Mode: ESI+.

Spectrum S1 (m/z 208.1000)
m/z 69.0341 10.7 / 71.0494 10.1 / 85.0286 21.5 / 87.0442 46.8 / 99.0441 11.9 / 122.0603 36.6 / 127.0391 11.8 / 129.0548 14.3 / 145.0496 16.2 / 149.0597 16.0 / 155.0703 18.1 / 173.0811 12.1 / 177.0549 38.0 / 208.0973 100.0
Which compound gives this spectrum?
By mass alone: 87.0442 C4H7O2+. No confident formula. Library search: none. Retention 21 s.

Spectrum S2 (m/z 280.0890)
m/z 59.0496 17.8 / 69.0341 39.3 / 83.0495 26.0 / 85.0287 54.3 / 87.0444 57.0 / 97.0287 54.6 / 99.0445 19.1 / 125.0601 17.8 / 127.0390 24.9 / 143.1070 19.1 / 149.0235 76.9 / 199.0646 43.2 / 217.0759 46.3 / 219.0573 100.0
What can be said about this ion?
By mass alone: 87.0444 C4H7O2+, 85.0287 C4H5O2+, 69.0341 C4H5O+, 59.0496 C3H7O+. No confident formula. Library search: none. Retention 56 s.

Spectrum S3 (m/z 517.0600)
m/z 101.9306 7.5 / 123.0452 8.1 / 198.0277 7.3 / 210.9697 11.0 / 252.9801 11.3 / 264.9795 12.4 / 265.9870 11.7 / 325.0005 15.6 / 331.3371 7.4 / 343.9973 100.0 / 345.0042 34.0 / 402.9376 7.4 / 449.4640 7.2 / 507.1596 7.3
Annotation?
By mass alone: 123.0452 C7H7O2+. Tentative formulas, best first: C21H18NaO14+, score 0.41. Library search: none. Retention 73 s.

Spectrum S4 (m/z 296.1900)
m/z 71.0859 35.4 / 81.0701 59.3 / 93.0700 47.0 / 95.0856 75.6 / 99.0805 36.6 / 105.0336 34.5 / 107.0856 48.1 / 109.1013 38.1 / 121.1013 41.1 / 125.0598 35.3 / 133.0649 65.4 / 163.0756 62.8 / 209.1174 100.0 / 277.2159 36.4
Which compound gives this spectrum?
By mass alone: 109.1013 C8H13+, 107.0856 C8H11+, 95.0856 C7H11+, 93.0700 C7H9+, 81.0701 C6H9+, 71.0859 C5H11+. No confident formula. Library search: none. Retention 190 s.

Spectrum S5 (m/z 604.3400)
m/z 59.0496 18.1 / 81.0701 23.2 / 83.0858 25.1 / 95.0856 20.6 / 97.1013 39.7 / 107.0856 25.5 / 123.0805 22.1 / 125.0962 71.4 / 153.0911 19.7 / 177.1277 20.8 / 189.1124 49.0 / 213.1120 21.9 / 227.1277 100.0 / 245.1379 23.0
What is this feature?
By mass alone: 107.0856 C8H11+, 97.1013 C7H13+, 95.0856 C7H11+, 83.0858 C6H11+, 81.0701 C6H9+, 59.0496 C3H7O+. No confident formula. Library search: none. Retention 206 s.

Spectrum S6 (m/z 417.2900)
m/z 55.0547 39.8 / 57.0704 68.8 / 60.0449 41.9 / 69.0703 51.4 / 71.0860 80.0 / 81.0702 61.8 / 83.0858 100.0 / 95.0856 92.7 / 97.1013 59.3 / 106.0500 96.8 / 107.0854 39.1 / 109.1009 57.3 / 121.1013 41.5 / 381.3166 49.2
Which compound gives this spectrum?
By mass alone: 109.1009 C8H13+, 107.0854 C8H11+, 106.0500 C3H8NO3+, 97.1013 C7H13+, 95.0856 C7H11+, 83.0858 C6H11+, 81.0702 C6H9+, 71.0860 C5H11+, 69.0703 C5H9+, 60.0449 C2H6NO+, 57.0704 C4H9+, 55.0547 C4H7+. No confident formula. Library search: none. Retention 302 s.

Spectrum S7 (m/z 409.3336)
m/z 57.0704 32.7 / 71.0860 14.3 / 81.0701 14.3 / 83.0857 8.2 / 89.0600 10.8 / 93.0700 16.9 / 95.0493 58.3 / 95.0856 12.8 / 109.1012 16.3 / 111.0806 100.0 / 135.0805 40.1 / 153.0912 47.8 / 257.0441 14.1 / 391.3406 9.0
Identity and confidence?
Ion C25H45O4+, likely [M+H]+ of C25H44O4; structure open. Retention 320 s.
Assigned peaks: m/z 153.0912 C9H13O2+ | m/z 135.0805 C9H11O+ | m/z 111.0806 C7H11O+ | m/z 109.1012 C8H13+ | m/z 95.0856 C7H11+ | m/z 95.0493 C6H7O+ | m/z 93.0700 C7H9+ | m/z 83.0857 C6H11+ | m/z 81.0701 C6H9+ | m/z 71.0860 C5H11+ | m/z 57.0704 C4H9+

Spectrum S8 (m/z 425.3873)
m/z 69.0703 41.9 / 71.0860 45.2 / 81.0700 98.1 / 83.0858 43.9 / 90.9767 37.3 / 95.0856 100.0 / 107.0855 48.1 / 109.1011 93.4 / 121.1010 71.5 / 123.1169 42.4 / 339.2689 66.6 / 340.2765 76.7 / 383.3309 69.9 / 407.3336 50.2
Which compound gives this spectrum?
By mass alone: 123.1169 C9H15+, 109.1011 C8H13+, 107.0855 C8H11+, 95.0856 C7H11+, 83.0858 C6H11+, 81.0700 C6H9+, 71.0860 C5H11+, 69.0703 C5H9+. Tentative formulas, best first: C29H49N2+, score 0.12. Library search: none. Retention 324 s.

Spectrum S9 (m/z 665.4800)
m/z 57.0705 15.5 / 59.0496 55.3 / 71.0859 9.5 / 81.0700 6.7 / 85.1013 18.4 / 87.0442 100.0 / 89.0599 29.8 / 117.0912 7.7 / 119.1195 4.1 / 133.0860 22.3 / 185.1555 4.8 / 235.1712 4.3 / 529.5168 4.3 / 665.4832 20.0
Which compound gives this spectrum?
By mass alone: 89.0599 C4H9O2+, 87.0442 C4H7O2+, 85.1013 C6H13+, 81.0700 C6H9+, 71.0859 C5H11+, 59.0496 C3H7O+, 57.0705 C4H9+. Possible markers: 89.0599 (polyethylene glycol unit). Tentative formulas, best first: C35H69O11+, score 0.17. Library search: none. Retention 335 s.

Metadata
Source: Homo sapiens
Mass spectrometer: Q Exactive
Time: day 2
Method: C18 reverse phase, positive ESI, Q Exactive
Material: arm skin swab
Extract: ethanol-water (9:1)
Repository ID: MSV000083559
